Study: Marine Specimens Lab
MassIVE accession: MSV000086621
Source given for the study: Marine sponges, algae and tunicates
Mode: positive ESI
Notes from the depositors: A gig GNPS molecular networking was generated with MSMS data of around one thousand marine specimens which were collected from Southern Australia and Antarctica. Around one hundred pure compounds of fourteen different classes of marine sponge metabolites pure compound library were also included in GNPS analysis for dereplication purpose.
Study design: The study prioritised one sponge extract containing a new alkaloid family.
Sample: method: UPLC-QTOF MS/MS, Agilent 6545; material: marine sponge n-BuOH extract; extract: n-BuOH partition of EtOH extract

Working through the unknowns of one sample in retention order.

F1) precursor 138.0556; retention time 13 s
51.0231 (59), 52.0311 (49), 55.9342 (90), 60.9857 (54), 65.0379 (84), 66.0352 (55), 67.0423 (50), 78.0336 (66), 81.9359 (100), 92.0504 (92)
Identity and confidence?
Mass differences fit CH2O2 to 92.0504. Ion formula C7H8NO2+; adduct and structure open. Class: Pyridines and derivatives.

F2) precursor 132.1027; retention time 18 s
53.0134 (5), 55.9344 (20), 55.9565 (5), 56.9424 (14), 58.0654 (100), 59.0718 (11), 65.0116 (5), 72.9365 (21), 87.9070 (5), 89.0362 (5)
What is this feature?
C6H14NO2+; most likely C6H13NO2 as [M+H]+. No structure assigned.

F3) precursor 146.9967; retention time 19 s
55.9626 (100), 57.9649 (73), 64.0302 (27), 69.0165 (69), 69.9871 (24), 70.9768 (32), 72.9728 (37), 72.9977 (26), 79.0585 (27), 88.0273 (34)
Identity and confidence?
Mass differences fit C2H2O3 to 72.9977. No formula scored well. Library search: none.

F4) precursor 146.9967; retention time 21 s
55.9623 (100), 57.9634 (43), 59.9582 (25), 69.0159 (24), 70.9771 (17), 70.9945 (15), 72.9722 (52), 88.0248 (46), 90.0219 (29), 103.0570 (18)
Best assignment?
Likely inorganic or metal-containing ion. A better scan would help confirm this.

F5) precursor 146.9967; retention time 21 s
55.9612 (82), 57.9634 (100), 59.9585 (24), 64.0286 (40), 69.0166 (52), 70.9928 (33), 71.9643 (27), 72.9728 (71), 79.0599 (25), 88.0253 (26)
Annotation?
Likely inorganic or metal-containing ion. A better scan would help confirm this.

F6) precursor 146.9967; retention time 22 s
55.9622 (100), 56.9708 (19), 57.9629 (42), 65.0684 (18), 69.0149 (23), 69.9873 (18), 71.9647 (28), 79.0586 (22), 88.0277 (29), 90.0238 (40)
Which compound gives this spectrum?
Likely inorganic or metal-containing ion. A better scan would help confirm this.

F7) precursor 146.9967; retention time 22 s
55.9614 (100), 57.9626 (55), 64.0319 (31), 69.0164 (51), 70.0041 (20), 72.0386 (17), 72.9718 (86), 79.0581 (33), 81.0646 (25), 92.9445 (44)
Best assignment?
No formula scored well. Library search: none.

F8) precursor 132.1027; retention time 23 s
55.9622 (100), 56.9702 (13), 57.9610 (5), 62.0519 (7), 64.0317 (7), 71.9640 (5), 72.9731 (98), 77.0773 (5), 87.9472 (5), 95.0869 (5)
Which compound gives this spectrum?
Tentative composition C6H14NO2+. A better scan would help confirm this. Some main peaks are unassigned, so the spectrum may be mixed.
